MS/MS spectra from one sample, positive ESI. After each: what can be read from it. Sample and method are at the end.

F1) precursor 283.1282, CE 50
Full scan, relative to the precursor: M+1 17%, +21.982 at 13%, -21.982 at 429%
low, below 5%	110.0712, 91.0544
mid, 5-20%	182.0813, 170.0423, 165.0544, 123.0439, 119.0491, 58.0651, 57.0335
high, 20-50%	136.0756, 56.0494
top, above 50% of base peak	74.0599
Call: [M+H]+ of C13H18N2O5; probably Thr-Tyr, CC(O)C(N)C(=O)NC(Cc1ccc(O)cc1)C(=O)O or a near isomer. Class: Carboxylic acids and derivatives. Confidence 0.75. Eluted at 556 s.
Peaks: 56.0494 C3H6N+; 57.0335 C3H5O+; 58.0651 C3H8N+; 74.0599 C3H8NO+; 91.0544 C7H7+; 119.0491 C8H7O+; 123.0439 C7H7O2+; 136.0756 C8H10NO+; 165.0544 C9H9O3+; 182.0813 C9H12NO3+
Ranked candidates for C13H18N2O5 [M+H]+: Thr-Tyr, CC(O)C(N)C(=O)NC(Cc1ccc(O)cc1)C(=O)O: 75%; none of these: 25%

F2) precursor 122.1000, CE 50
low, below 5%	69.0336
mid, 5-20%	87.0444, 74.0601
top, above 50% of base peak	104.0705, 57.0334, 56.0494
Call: No annotation. The spectrum may be mixed. Eluted at 553 s.

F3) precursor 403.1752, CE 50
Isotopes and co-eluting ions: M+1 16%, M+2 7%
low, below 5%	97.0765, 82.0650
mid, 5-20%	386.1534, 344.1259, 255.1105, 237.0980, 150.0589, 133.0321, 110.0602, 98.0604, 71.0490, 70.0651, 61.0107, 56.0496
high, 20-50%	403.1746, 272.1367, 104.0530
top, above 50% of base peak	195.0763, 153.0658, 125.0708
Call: Tentative formulas, best first: C15H27N6O5S+ (score 0.32, explains 89%). By mass alone: 153.0658 C7H9N2O2+, 125.0708 C6H9N2O+, 110.0602 C6H8NO+, 98.0604 C5H8NO+, 71.0490 C4H7O+, 70.0651 C4H8N+, 56.0496 C3H6N+. Possible markers: 70.0651 (proline immonium). Eluted at 555 s.

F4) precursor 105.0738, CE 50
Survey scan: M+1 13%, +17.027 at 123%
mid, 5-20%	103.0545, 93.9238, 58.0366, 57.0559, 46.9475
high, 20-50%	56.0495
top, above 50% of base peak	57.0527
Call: Ion formula C4H10NO2+; adduct and structure open. The selected precursor is its M+1 isotope peak. Eluted at 554 s.

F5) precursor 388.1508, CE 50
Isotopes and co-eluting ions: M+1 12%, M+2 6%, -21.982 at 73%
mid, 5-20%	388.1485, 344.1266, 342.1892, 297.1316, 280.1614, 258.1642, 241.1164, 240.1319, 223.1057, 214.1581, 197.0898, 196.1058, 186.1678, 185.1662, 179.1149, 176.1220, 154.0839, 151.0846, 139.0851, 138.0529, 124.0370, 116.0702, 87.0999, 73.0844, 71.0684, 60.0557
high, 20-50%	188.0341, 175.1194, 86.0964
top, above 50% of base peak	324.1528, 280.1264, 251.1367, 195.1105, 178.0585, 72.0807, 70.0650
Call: Ion C14H27N3NaO6S+, likely [M+Na]+ of C14H27N3O6S; structure open. A better scan would help confirm this. Confidence 0.86. Eluted at 556 s.
Peaks: 70.0650 C4H8N+; 72.0807 C4H10N+; 86.0964 C5H12N+; 116.0702 C5H10NO2+; 124.0370 C4H7NNaO2+; 138.0529 C5H9NNaO2+; 139.0851 C5H12N2NaO+; 151.0846 C6H12N2NaO+; 154.0839 C6H13NNaO2+; 176.1220 C7H18N3S+; 178.0585 C6H9N3NaO2+; 179.1149 C8H16N2NaO+; 195.1105 C8H16N2NaO2+; 196.1058 C7H15N3NaO2+; 197.0898 C7H14N2NaO3+; 223.1057 C9H16N2NaO3+; 240.1319 C9H19N3NaO3+; 241.1164 C9H18N2NaO4+; 251.1367 C11H20N2NaO3+; 258.1642 C12H24N3OS+; 280.1264 C11H19N3NaO4+; 297.1316 C13H22NaO6+; 324.1528 C13H23N3NaO5+; 388.1485 C14H27N3NaO6S+ (precursor)

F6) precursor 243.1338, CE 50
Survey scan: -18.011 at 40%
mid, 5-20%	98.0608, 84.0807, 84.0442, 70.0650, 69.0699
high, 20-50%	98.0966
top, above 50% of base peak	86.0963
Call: Ion formula C11H19N2O4+; adduct and structure open. A better scan would help confirm this. Confidence 0.97. Eluted at 553 s.
Peaks: 69.0699 C5H9+; 70.0650 C4H8N+; 84.0442 C4H6NO+; 84.0807 C5H10N+; 86.0963 C5H12N+; 98.0608 C5H8NO+; 98.0966 C6H12N+

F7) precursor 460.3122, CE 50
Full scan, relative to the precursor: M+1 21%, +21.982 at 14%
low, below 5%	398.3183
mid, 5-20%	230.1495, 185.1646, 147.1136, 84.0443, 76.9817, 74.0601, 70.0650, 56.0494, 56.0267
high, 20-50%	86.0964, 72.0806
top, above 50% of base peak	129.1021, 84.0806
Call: Ion C21H42N5O6+, likely [M+H]+ of C21H41N5O6; structure open. Confidence 0.89. Eluted at 553 s.
Peaks: 56.0494 C3H6N+; 70.0650 C4H8N+; 72.0806 C4H10N+; 74.0601 C3H8NO+; 84.0443 C4H6NO+; 84.0806 C5H10N+; 86.0964 C5H12N+; 129.1021 C6H13N2O+; 147.1136 C6H15N2O2+; 185.1646 C10H21N2O+; 230.1495 C10H20N3O3+
Ranked candidates for C21H41N5O6 [M+H]+: CC(C)CC(NC(=O)C(NC(=O)C(N)CCCCN)C(C)C)C(=O)NC(C(=O)O)C(C)O (in silico): 8%; CCC(C)C(NC(=O)C(NC(=O)C(N)CCCCN)C(C)C)C(=O)NC(C(=O)O)C(C)O (in silico): 3%; none of these: 89%

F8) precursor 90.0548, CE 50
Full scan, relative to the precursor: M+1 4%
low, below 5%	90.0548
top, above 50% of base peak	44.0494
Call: Ion C3H8NO2+, likely [M+H]+ of C3H7NO2; structure open. A better scan would help confirm this. Confidence 0.92. Eluted at 556 s.
Peaks: 44.0494 C2H6N+; 90.0548 C3H8NO2+ (precursor)
Ranked candidates for C3H7NO2 [M+H]+: Alanine, CC(N)C(=O)O: 46%; Sarcosine, CNCC(=O)O: 12%; none of these: 42%

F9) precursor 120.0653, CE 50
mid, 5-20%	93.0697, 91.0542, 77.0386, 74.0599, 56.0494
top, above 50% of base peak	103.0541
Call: Ion formula C4H10NO3+; adduct and structure open. The spectrum may be mixed. Eluted at 556 s.

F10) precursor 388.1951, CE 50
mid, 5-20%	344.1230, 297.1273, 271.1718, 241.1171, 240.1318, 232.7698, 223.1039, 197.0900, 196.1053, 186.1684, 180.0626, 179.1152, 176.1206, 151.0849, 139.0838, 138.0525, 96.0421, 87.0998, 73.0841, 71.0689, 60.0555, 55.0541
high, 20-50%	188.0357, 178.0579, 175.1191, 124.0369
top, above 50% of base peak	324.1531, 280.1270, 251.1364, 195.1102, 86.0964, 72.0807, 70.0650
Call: Tentatively CCC(C)C(NC(=O)C1CCCN1)C(=O)NC(Cc1cnc[nH]1)C(=O)O or a related isomer (C17H27N5O4, [M+Na]+). This ion alone may not settle the call. Confidence 0.50. The spectrum may be mixed. Eluted at 553 s.
Peaks: 55.0541 C4H7+; 70.0650 C4H8N+; 72.0807 C4H10N+; 86.0964 C5H12N+; 96.0421 C3H7NNaO+; 124.0369 C4H7NNaO2+; 138.0525 C5H9NNaO2+; 139.0838 C5H12N2NaO+; 175.1191 C6H15N4O2+; 179.1152 C8H16N2NaO+; 195.1102 C8H16N2NaO2+; 196.1053 C7H15N3NaO2+; 197.0900 C7H14N2NaO3+; 240.1318 C9H19N3NaO3+; 241.1171 C9H15N5O3+•; 251.1364 C11H20N2NaO3+; 280.1270 C11H19N3NaO4+

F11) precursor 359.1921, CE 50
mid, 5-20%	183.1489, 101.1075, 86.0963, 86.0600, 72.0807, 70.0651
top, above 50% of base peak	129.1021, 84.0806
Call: Ion C15H27N4O6+, likely [M+H]+ of C15H26N4O6; structure open. Confidence 0.71. The spectrum may be mixed. Eluted at 554 s.
Peaks: 70.0651 C4H8N+; 72.0807 C4H10N+; 84.0806 C5H10N+; 86.0600 C4H8NO+; 86.0963 C5H12N+; 101.1075 C5H13N2+; 129.1021 C6H13N2O+; 183.1489 C10H19N2O+

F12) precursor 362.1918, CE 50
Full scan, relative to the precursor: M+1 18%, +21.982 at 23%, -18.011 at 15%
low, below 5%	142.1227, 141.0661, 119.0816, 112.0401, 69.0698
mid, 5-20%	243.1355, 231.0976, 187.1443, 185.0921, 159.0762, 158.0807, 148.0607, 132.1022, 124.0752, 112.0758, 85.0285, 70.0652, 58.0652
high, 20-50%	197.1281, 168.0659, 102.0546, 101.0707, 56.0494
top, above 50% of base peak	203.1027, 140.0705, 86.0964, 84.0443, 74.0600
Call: Tentatively Thr-Glu-Ile, CCC(C)C(NC(=O)C(CCC(=O)O)NC(=O)C(N)C(C)O)C(=O)O or a related isomer (C15H27N3O7, [M+H]+). Confidence 0.51. Eluted at 554 s.
Peaks: 56.0494 C3H6N+; 58.0652 C3H8N+; 69.0698 C5H9+; 70.0652 C4H8N+; 74.0600 C3H8NO+; 84.0443 C4H6NO+; 85.0285 C4H5O2+; 86.0964 C5H12N+; 101.0707 C4H9N2O+; 102.0546 C4H8NO2+; 112.0401 C5H6NO2+; 112.0758 C6H10NO+; 119.0816 C4H11N2O2+; 124.0752 C7H10NO+; 132.1022 C6H14NO2+; 140.0705 C7H10NO2+; 141.0661 C6H9N2O2+; 142.1227 C8H16NO+; 148.0607 C5H10NO4+; 158.0807 C7H12NO3+; 159.0762 C6H11N2O3+; 168.0659 C8H10NO3+; 185.0921 C8H13N2O3+; 187.1443 C9H19N2O2+; 197.1281 C10H17N2O2+; 203.1027 C8H15N2O4+; 231.0976 C9H15N2O5+; 243.1355 C14H17N3O+•
Ranked candidates for C15H27N3O7 [M+H]+: Thr-Glu-Ile, CCC(C)C(NC(=O)C(CCC(=O)O)NC(=O)C(N)C(C)O)C(=O)O: 17%; Thr-Ile-Glu, CCC(C)C(NC(=O)C(N)C(C)O)C(=O)NC(CCC(=O)O)C(=O)O: 3%; none of these: 80%

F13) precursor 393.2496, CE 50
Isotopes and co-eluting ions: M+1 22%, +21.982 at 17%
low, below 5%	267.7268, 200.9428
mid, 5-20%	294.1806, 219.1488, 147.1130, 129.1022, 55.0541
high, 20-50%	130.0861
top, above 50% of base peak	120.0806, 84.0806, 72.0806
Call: Tentatively valylphenylalanyllysine, CC(C)C(N)C(=O)NC(Cc1ccccc1)C(=O)NC(CCCCN)C(=O)O or a related isomer (C20H32N4O4, [M+H]+). Confidence 0.69. Eluted at 555 s.
Peaks: 55.0541 C4H7+; 72.0806 C4H10N+; 84.0806 C5H10N+; 120.0806 C8H10N+; 129.1022 C6H13N2O+; 130.0861 C6H12NO2+; 147.1130 C6H15N2O2+; 219.1488 C13H19N2O+; 294.1806 C15H24N3O3+
Ranked candidates for C20H32N4O4 [M+H]+: valylphenylalanyllysine, CC(C)C(N)C(=O)NC(Cc1ccccc1)C(=O)NC(CCCCN)C(=O)O: 69%; none of these: 31%

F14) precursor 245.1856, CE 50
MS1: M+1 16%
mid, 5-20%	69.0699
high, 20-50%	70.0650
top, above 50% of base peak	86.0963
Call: Tentatively H-Leu-Ile-OH, CCC(C)C(NC(=O)C(N)CC(C)C)C(=O)O or a related isomer (C12H24N2O3, [M+H]+). Confidence 0.57. Eluted at 556 s.
Peaks: 69.0699 C5H9+; 70.0650 C4H8N+; 86.0963 C5H12N+

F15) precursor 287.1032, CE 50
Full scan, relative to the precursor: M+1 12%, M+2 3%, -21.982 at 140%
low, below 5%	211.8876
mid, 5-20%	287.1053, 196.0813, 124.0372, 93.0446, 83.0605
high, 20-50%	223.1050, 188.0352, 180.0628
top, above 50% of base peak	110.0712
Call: Ion C10H20N2NaO4S+, likely [M+Na]+ of C10H20N2O4S; structure open. Class: Carboxylic acids and derivatives. This ion alone may not settle the call. Confidence 0.89. Eluted at 555 s.
Peaks: 83.0605 C4H7N2+; 93.0446 C5H5N2+; 124.0372 C4H7NNaO2+; 180.0628 C7H11NNaO3+; 188.0352 C5H11NNaO3S+; 223.1050 C9H16N2NaO3+; 287.1053 C10H20N2NaO4S+ (precursor)

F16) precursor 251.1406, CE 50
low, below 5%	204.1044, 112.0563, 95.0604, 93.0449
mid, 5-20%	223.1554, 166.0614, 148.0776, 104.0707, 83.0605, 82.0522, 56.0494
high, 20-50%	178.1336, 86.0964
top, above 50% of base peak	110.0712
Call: By mass alone: 104.0707 C4H10NO2+, 86.0964 C5H12N+, 83.0605 C4H7N2+, 56.0494 C3H6N+. Possible markers: 86.0964 (leucine or isoleucine immonium). The spectrum may be mixed. Eluted at 553 s.

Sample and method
Species: Escherichia coli
MS platform: Thermo Orbitrap Exploris 240
Strain: clinical isolate
Material: culture supernatant
Time: 4 h
Dose: 4x MIC
Data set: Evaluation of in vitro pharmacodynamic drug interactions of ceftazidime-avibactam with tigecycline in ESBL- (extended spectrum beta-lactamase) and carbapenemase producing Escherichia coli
